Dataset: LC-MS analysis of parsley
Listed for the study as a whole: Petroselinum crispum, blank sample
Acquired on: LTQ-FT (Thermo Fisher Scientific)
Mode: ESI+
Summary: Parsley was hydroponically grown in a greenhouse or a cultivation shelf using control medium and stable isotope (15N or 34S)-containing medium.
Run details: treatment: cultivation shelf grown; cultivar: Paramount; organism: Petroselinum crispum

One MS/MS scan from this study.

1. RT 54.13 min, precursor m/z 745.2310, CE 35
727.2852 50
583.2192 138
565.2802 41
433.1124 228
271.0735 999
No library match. Candidate ion formulas, none certain: C34H42NaO17+ (score 0.77, explains 76%). If right, neutral C34H42O17, [M+Na]+.
